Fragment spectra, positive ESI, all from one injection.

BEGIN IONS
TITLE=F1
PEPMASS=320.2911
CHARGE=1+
320.2922 100 C19H39NNaO+ (precursor)
128.9534 12
109.1009 7 C8H13+
95.0853 6 C7H11+
123.1167 4 C9H15+
302.2908 4
135.1166 2 C10H15+
137.1324 2 C10H17+
301.2895 2
121.1012 2 C9H13+
96.0880 2
234.9191 2
151.1484 2 C11H19+
176.1487 1
314.3221 1
161.1326 1
147.1212 1
276.1288 1
235.7688 1
END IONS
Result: Ion formula probably C19H39NNaO+. This ion alone may not settle the call. Confidence 0.79. It comes off at 1968 s.

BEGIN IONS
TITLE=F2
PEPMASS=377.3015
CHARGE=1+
377.3031 100 C22H42NaO3+ (precursor)
109.1011 2 C8H13+
128.9534 1
123.1164 1 C9H15+
95.0853 1 C7H11+
359.3328 1
137.1329 1 C10H17+
293.1855 1
149.1317 1 C11H17+
206.9767 1
135.1164 1 C10H15+
341.3176 1
97.1008 1 C7H13+
121.1004 1 C9H13+
302.1873 1
END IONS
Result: C22H42NaO3+; most likely C22H42O3 as [M+Na]+. No structure assigned. Class: Fatty Acyls. This ion alone may not settle the call. Confidence 0.81. It comes off at 1969 s.

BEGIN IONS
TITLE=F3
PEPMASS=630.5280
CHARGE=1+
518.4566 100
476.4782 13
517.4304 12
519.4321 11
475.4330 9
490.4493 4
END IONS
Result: Reads as inorganic or metal-containing ion. This scan alone may not settle the call. Confidence 0.78. It comes off at 1974 s.

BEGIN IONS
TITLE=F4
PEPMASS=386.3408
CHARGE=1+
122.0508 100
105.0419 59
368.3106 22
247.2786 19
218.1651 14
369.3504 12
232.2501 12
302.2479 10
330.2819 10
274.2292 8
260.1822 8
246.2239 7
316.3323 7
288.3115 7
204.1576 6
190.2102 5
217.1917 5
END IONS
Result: The ion is C26H44NO+. This scan alone may not settle the call. Some main peaks are unassigned, so the spectrum may be mixed. It comes off at 1981 s.

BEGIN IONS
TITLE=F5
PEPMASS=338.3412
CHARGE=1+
338.3415 100 C22H44NO+ (precursor)
282.2793 27 C18H36NO+
265.2526 6 C18H33O+
247.2421 6
97.1010 2 C7H13+
95.0854 2 C7H11+
135.1170 2 C10H15+
109.1012 2 C8H13+
170.1540 2 C10H20NO+
149.1325 2 C11H17+
111.1170 2 C8H15+
156.1389 2 C9H18NO+
121.1012 1 C9H13+
266.2562 1
142.1232 1 C8H16NO+
184.1701 1 C11H22NO+
163.1484 1 C12H19+
END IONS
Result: C22H44NO+; most likely C22H43NO as [M+H]+. No structure assigned. Confidence 0.94. It comes off at 1986 s.
Possible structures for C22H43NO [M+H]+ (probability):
  N-tert-butyloctadec-9-enamide, CCCCCCCCC=CCCCCCCCC(=O)NC(C)(C)C (12%)
  something else (88%)

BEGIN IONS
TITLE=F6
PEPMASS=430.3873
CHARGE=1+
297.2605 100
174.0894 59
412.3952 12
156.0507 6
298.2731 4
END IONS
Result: The ion is C25H52NO4+. This scan alone may not settle the call. Some main peaks are unassigned, so the spectrum may be mixed. It comes off at 1994 s.

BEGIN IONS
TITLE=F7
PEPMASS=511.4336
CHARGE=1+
349.3101 100 C23H41O2+
385.3309 49 C23H45O4+
331.2998 43
367.3204 40 C23H43O3+
321.3150 38 C22H41O+
95.0853 37 C7H11+
109.1010 31 C8H13+
135.1169 30 C10H15+
121.1011 28 C9H13+
303.3047 27 C22H39+
439.3776 27 C27H51O4+
149.1326 23 C11H17+
97.1010 23 C7H13+
123.1167 21 C9H15+
153.1277 18 C10H17O+
167.1429 18 C11H19O+
163.1482 16 C12H19+
347.2950 16
139.1116 16 C9H15O+
421.3674 16 C27H49O3+
111.1167 14 C8H15+
177.1636 12 C13H21+
END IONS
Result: Ion formula probably C31H59O5+. Confidence 0.70. It comes off at 2004 s.

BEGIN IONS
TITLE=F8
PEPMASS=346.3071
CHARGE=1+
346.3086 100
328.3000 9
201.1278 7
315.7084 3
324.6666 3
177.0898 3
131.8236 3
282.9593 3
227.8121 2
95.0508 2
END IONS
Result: Ion formula probably C21H41NNaO+. This ion alone may not settle the call. It comes off at 2012 s.

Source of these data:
Species: Homo sapiens
Acquired on: LTQ Orbitrap Velos
Preparation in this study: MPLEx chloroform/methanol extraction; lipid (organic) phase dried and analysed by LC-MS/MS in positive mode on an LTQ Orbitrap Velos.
Run details: time: 18 hours; treatment: MERS-CoV expressing RFP infection; method: lipidomics, positive mode; material: Calu-3 2B4 cells
Project: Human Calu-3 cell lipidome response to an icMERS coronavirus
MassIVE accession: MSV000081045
